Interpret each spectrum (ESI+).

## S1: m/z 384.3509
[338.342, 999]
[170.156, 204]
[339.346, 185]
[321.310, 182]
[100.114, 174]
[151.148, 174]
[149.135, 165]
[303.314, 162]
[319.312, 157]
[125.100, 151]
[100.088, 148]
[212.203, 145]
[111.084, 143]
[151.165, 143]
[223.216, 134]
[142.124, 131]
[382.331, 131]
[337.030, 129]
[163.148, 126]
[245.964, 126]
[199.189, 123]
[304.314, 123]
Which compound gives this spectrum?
The ion is C23H46NO3+. tR 7.4 min.

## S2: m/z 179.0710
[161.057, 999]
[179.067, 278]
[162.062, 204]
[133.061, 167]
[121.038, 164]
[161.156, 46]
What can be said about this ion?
C10H11O3+; most likely C10H10O3 as [M+H]+. No structure assigned. tR 7.3 min.

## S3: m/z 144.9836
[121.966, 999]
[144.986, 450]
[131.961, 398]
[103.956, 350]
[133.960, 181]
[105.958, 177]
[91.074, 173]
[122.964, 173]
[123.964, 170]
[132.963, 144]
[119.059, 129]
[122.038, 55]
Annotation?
Reads as inorganic or metal-containing ion. tR 7.1 min.

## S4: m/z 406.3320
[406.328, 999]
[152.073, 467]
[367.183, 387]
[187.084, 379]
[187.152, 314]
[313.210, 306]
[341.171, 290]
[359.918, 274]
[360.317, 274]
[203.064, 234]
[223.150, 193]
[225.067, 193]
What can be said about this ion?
Tentative composition C23H45NNaO3+. This ion alone may not settle the call. Some main peaks are unassigned, so the spectrum may be mixed. tR 7.2 min.

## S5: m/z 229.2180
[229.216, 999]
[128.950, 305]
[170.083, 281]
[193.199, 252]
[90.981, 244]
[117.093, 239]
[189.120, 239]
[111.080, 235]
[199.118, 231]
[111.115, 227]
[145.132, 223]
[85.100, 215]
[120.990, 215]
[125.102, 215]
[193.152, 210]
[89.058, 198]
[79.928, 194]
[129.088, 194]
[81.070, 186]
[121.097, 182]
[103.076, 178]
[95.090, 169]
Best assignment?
Tentative composition C14H29O2+. Some main peaks are unassigned, so the spectrum may be mixed. tR 7.1 min.

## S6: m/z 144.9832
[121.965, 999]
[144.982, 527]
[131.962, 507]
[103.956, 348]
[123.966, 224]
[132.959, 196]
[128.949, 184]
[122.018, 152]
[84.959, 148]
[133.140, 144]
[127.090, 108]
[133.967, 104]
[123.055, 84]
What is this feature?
Reads as inorganic or metal-containing ion. tR 7.1 min.

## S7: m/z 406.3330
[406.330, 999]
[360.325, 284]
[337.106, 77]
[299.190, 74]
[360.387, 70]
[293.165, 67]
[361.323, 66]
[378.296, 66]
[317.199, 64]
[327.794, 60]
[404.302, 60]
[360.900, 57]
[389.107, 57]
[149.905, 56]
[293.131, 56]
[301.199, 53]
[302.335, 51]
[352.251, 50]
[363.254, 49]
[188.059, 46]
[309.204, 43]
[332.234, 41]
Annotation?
Tentative composition C23H45NNaO3+. This ion alone may not settle the call. tR 7.3 min.

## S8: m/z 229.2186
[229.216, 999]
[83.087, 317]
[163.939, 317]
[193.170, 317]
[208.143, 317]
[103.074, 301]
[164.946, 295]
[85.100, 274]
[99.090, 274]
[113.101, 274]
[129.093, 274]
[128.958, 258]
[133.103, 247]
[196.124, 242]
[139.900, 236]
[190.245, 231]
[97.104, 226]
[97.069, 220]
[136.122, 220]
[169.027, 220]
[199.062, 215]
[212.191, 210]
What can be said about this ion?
Tentative composition C14H29O2+. Some main peaks are unassigned, so the spectrum may be mixed. tR 7.0 min.

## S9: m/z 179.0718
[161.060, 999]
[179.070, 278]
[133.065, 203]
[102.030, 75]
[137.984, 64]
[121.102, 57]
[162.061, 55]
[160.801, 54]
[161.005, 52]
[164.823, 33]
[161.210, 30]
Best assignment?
C10H11O3+; most likely C10H10O3 as [M+H]+. No structure assigned. This scan alone may not settle the call. tR 7.3 min.
Fragment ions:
m/z 133.065 C9H9O+ (CH2O2 lost)
m/z 161.060 C10H9O2+ (H2O lost)
m/z 179.070 C10H11O3+ (precursor)
Ranked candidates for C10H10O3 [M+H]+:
2-Methoxycinnamic acid, COc1ccccc1C=CC(=O)O 0.11
4-Methoxycinnamic acid, COc1ccc(C=CC(=O)O)cc1 0.03
not listed 0.86

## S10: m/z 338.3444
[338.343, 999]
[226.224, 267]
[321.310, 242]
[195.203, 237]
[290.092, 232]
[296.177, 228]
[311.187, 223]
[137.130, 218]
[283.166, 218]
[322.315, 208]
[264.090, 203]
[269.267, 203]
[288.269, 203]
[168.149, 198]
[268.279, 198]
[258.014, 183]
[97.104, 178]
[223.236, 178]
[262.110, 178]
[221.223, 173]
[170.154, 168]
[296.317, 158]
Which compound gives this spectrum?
Tentative composition C22H44NO+. This scan alone may not settle the call. Some main peaks are unassigned, so the spectrum may be mixed. tR 7.3 min.

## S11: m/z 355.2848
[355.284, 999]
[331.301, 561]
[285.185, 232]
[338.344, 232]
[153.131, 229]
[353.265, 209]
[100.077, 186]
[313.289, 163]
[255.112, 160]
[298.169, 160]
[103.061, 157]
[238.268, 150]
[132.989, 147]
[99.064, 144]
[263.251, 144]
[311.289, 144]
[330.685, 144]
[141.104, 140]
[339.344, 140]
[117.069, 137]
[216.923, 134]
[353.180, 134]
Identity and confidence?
No annotation. tR 7.2 min.

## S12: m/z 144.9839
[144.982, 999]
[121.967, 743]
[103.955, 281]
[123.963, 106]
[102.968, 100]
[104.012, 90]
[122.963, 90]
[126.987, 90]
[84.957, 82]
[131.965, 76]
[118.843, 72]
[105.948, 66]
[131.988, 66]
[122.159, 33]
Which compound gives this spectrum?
Reads as inorganic or metal-containing ion. tR 7.0 min.

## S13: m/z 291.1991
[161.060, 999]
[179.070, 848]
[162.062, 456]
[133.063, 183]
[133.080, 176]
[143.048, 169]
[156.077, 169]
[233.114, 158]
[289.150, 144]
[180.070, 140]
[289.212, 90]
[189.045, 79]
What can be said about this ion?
Tentatively Octinoxate, CCCCC(CC)COC(=O)C=Cc1ccc(OC)cc1 (C18H26O3, [M+H]+). Likely class: Cinnamic acids and derivatives. This scan alone may not settle the call. tR 7.3 min.
Fragment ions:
m/z 143.048 C10H7O+
m/z 161.060 C10H9O2+
m/z 179.070 C10H11O3+
Ranked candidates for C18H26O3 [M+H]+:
Octinoxate, CCCCC(CC)COC(=O)C=Cc1ccc(OC)cc1 0.65
octyl 3-(4-methoxyphenyl)prop-2-enoate, CCCCCCCCOC(=O)C=Cc1ccc(OC)cc1 0.13
not listed 0.22

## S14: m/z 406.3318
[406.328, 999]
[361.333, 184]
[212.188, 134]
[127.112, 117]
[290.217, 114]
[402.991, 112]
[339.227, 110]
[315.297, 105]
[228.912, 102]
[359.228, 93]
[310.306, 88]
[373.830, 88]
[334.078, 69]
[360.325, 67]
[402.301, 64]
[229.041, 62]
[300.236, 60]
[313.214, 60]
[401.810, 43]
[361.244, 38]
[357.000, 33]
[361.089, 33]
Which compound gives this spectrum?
The ion is C23H45NNaO3+. This ion alone may not settle the call. tR 7.3 min.

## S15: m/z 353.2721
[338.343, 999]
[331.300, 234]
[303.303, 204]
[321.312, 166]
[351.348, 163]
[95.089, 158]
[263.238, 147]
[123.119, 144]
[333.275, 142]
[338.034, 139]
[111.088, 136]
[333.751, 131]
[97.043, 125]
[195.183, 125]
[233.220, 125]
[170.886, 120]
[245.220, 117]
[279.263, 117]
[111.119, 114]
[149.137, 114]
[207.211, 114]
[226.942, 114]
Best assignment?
Tentative composition C21H37O4+. This spectrum alone may not be enough to confirm it. Some main peaks are unassigned, so the spectrum may be mixed. tR 7.2 min.

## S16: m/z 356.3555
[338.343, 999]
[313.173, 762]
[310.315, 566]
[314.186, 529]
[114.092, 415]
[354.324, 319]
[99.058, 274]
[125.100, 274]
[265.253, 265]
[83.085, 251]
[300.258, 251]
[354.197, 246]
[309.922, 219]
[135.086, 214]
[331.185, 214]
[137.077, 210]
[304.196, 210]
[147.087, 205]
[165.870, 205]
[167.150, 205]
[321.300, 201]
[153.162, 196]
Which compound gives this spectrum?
The ion is C22H46NO2+. Some main peaks are unassigned, so the spectrum may be mixed. tR 7.4 min.

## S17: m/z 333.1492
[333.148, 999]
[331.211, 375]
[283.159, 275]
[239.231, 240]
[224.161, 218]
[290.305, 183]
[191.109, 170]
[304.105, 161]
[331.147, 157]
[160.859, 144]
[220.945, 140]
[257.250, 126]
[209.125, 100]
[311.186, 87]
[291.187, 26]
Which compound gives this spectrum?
The ion is C20H22NaO3+. This ion alone may not settle the call. Some main peaks are unassigned, so the spectrum may be mixed. tR 7.2 min.

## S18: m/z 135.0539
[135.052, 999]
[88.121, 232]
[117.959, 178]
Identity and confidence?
Tentative composition C5H8N2NaO+. This ion alone may not settle the call. tR 7.3 min.

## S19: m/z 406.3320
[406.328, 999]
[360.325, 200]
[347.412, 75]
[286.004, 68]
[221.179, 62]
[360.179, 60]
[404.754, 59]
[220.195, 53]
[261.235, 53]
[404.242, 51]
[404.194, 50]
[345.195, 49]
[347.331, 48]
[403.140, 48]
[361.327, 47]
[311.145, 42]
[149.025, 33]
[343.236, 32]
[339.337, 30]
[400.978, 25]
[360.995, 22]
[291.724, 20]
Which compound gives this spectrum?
The ion is C23H45NNaO3+. This ion alone may not settle the call. tR 7.4 min.

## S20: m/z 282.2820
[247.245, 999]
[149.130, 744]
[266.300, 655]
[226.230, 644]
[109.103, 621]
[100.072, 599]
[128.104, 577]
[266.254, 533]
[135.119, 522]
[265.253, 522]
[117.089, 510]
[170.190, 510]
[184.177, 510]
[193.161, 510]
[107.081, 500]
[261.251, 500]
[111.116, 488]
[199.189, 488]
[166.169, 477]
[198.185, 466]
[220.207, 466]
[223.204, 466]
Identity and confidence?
Tentative composition C18H36NO+. tR 7.4 min.

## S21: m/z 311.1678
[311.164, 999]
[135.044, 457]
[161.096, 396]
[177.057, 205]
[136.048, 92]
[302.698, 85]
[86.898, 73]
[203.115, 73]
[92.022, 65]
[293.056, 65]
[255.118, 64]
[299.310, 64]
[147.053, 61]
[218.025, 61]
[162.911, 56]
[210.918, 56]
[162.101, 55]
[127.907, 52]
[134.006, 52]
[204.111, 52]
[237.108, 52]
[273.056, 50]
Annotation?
Tentatively Avobenzone, COc1ccc(C(=O)CC(=O)c2ccc(C(C)(C)C)cc2)cc1 (C20H22O3, [M+H]+). tR 7.2 min.

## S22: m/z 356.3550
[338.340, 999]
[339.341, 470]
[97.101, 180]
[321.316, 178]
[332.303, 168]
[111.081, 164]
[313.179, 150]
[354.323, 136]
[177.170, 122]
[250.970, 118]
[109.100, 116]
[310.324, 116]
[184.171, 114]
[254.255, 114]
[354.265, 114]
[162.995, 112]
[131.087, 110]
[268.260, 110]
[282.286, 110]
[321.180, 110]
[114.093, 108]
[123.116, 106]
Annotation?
The ion is C22H46NO2+. tR 7.3 min.

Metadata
Organism or sample type: Homo sapiens
Instrument: maXis
Clinical group: healthy
Method: C18 reverse phase, ESI positive, maXis
Material: hand skin swab
Extract: ethanol-water (1:1)
Title: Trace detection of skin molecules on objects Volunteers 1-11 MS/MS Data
Keywords: proteomics
MassIVE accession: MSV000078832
